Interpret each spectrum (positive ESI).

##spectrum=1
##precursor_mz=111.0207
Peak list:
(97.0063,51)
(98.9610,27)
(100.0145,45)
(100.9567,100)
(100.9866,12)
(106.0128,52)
Ion formula probably C2H8O3P+. This scan alone may not settle the call. Some main peaks are unassigned, so the spectrum may be mixed. tR 509 s.

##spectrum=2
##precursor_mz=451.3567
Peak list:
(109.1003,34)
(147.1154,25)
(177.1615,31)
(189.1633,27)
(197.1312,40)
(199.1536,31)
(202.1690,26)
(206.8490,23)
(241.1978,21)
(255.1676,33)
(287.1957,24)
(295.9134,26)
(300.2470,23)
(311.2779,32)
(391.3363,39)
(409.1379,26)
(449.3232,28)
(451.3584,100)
Ion formula probably C31H47O2+. tR 480 s.

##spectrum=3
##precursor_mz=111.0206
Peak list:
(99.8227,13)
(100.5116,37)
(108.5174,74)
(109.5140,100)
Ion formula probably C2H8O3P+. This scan alone may not settle the call. tR 557 s.

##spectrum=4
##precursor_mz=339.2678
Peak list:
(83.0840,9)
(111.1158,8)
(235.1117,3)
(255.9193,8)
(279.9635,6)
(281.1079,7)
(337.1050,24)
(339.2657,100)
Ion formula probably C22H36NaO+. Another ion of the same compound would help confirm this. tR 497 s.

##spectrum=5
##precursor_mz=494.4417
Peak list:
(169.1956,14) "C12H25+"
(176.1358,17)
(227.2350,12) "C15H31O+"
(239.0920,11)
(240.8694,11)
(255.2907,14)
(284.2507,20)
(285.2764,14)
(301.8905,16)
(319.2128,13)
(343.3179,20)
(361.3383,16)
(423.3257,18)
(430.9169,9)
(455.8002,13)
(459.3638,11)
(477.4203,100) "C27H57O6+ loss of NH3"
(478.4074,25) "C26H56NO6+ loss of CH4"
Ion formula probably C27H60NO6+. Another ion of the same compound would help confirm this. (p = 0.73). tR 493 s.

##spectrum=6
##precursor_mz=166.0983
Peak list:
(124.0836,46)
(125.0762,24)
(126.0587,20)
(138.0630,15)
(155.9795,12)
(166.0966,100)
Ion formula probably C8H12N3O+. This scan alone may not settle the call. tR 541 s.

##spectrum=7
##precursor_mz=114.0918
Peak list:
(86.0585,23) "C4H8NO+ loss of C2H4"
(87.5614,16)
(114.0912,100) "C6H12NO+ precursor"
Composition C6H12NO+; not identified further. This scan alone may not settle the call. (p = 0.97). tR 524 s.

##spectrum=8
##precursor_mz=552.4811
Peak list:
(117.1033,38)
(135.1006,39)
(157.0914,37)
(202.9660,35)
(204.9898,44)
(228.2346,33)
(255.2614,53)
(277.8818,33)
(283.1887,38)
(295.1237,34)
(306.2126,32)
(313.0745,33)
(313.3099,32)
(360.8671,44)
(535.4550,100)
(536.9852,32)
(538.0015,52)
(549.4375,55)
Ion formula probably C30H66NO7+. This scan alone may not settle the call. Some main peaks are unassigned, so the spectrum may be mixed. tR 507 s.

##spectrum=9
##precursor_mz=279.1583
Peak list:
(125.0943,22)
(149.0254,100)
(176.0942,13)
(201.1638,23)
Ion formula probably C16H23O4+. Some main peaks are unassigned, so the spectrum may be mixed. tR 503 s.

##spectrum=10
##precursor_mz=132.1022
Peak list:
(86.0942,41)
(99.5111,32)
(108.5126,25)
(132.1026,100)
Ion formula probably C6H14NO2+. This scan alone may not settle the call. tR 547 s.

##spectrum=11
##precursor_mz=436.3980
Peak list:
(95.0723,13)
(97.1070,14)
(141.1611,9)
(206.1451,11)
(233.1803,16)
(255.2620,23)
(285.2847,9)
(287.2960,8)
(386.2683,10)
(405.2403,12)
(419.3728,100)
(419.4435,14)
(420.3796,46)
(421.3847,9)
Ion formula probably C24H54NO5+. This scan alone may not settle the call. tR 479 s.

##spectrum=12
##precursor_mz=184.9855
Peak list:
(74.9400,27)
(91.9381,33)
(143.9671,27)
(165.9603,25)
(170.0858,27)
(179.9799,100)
Reads as inorganic or metal-containing ion. This scan alone may not settle the call. (p = 0.75). tR 562 s.

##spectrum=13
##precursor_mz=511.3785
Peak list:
(105.0695,22) "C8H9+"
(161.0987,27)
(175.1487,32) "C13H19+"
(189.1662,47) "C14H21+"
(191.1932,26)
(193.1214,26) "C12H17O2+"
(203.1794,33) "C15H23+"
(204.1828,32)
(218.1940,33)
(257.2480,29) "C16H33O2+"
(281.2209,22)
(391.3369,35) "C29H43+"
(393.3366,39) "C25H45O3+"
(394.3642,24)
(451.3524,100) "C31H47O2+ loss of C2H4O2"
(452.3659,24)
(509.3590,38)
(511.3767,70) "C33H51O4+ precursor"
Ion formula probably C33H51O4+. This scan alone may not settle the call. (p = 0.81). tR 480 s.

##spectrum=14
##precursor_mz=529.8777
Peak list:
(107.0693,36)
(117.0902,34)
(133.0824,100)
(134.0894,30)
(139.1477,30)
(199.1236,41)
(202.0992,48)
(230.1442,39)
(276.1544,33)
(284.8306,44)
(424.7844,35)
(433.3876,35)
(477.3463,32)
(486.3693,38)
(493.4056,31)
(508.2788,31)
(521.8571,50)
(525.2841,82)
Fragments with one fitting formula: 139.1477 C10H19+, 107.0693 C4H11O3+. tR 498 s.

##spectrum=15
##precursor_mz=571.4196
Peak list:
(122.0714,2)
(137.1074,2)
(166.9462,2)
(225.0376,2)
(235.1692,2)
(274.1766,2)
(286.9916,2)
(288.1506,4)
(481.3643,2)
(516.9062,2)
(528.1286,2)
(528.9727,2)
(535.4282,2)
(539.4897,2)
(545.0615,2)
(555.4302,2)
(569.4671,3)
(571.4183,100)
Composition C30H60NaO8+; not identified further. Another ion of the same compound would help confirm this. tR 491 s.

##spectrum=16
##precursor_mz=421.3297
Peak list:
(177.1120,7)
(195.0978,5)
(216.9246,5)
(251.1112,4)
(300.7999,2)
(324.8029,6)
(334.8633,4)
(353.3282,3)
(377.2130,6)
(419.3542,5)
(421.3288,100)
Ion formula probably C24H46NaO4+. Another ion of the same compound would help confirm this. tR 498 s.

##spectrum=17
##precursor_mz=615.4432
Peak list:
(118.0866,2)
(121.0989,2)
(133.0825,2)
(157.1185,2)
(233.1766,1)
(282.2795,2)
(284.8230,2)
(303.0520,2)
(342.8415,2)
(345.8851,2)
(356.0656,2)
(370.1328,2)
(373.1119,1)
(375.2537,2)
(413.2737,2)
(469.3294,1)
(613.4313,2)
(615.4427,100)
Composition C32H64NaO9+; not identified further. Another ion of the same compound would help confirm this. tR 490 s.

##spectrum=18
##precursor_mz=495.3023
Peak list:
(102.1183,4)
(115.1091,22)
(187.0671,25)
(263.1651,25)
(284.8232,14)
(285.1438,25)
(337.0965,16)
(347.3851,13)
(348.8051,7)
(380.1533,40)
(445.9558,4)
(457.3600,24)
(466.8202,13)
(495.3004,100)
Composition C29H45NaO3P+; not identified further. Another ion of the same compound would help confirm this. tR 504 s.

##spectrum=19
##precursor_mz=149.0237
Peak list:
(121.0282,16) "C7H5O2+ loss of CO"
(131.9531,3)
(149.0233,100) "C8H5O3+ precursor"
Ion formula probably C8H5O3+. This scan alone may not settle the call. (p = 0.89). tR 502 s.

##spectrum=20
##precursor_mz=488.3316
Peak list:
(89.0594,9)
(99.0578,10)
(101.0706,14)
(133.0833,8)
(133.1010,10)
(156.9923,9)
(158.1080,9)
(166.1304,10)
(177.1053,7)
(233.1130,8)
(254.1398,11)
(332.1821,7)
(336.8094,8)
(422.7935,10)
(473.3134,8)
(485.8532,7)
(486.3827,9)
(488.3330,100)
Fragments with one fitting formula: 101.0706 C4H9N2O+, 89.0594 C4H9O2+. tR 501 s.

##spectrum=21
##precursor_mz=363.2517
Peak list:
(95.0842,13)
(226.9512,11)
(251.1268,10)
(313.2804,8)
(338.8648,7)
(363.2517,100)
Ion formula probably C22H35O4+. This scan alone may not settle the call. tR 480 s.

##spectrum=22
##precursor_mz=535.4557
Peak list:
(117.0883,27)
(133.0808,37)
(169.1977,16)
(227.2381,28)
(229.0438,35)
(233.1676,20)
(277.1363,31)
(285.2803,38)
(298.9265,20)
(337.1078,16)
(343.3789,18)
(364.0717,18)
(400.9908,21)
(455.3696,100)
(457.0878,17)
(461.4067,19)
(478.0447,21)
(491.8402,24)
Ion formula probably C30H63O7+. Another ion of the same compound would help confirm this. Some main peaks are unassigned, so the spectrum may be mixed. tR 505 s.

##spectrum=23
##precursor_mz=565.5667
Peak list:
(94.0627,5)
(101.0684,5)
(135.1093,4)
(281.2931,22) "C18H37N2+"
(282.2782,80) "C18H36NO+"
(283.2797,11)
(299.3042,15) "C18H39N2O+"
(309.3257,16) "C20H41N2+"
(310.3135,37) "C20H40NO+"
(311.3146,19)
(327.3344,16) "C20H43N2O+"
(328.3431,5)
(355.3166,4)
(477.4089,4)
(563.3914,4)
(563.4530,5)
(563.6397,4)
(565.5684,100) "C36H73N2O2+ precursor"
[M+H]+ of C36H72N2O2; probably N-[2-(hexadecanoylamino)ethyl]octadecanamide, CCCCCCCCCCCCCCCCCC(=O)NCCNC(=O)CCCCCCCCCCCCCCC or a near isomer. (p = 0.71). tR 515 s.
Candidates for C36H72N2O2 [M+H]+, with the chance of each: N-[2-(hexadecanoylamino)ethyl]octadecanamide, CCCCCCCCCCCCCCCCCC(=O)NCCNC(=O)CCCCCCCCCCCCCCC: 0.71; something else: 0.29

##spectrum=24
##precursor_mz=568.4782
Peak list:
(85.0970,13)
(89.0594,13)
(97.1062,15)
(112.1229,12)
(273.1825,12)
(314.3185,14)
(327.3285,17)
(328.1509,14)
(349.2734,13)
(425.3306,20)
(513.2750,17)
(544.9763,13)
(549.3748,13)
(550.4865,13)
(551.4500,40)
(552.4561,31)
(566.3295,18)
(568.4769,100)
Composition C30H66NO8+; not identified further. This scan alone may not settle the call. tR 477 s.

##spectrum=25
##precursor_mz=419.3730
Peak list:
(85.1013,60) "C6H13+"
(99.1159,14) "C7H15+"
(113.1307,19) "C8H17+"
(117.0960,45)
(118.0924,37)
(147.1087,25)
(155.1681,16)
(227.2354,49) "C15H31O+"
(228.2443,16)
(239.1807,15)
(255.2500,14)
(259.2059,8)
(285.2758,58) "C18H37O2+"
(286.2883,12)
(313.3223,14)
(349.9030,12)
(400.3661,12)
(419.3759,100) "C24H51O5+ precursor"
Likely formula C24H50O5 ([M+H]+, ion C24H51O5+). Class: Organooxygen compounds. This scan alone may not settle the call. (p = 0.92). tR 480 s.
Candidates for C24H50O5 [M+H]+, with the chance of each: CCCCCCCCCCCCOCC(C)OCC(C)OCC(C)OCC(C)O: 0.43; 2-[2-[2-(2-dodecoxypropoxy)propoxy]propoxy]propan-1-ol, CCCCCCCCCCCCOC(C)COC(C)COC(C)COC(C)CO: 0.24; something else: 0.33

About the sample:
Source: Homo sapiens
MS platform: maXis
Clinical group: healthy
Material: facial skin swab
Method: C18 reverse phase, ESI positive, maXis
Extract: ethanol-water 1:1
Dataset: Shiseido skin samples
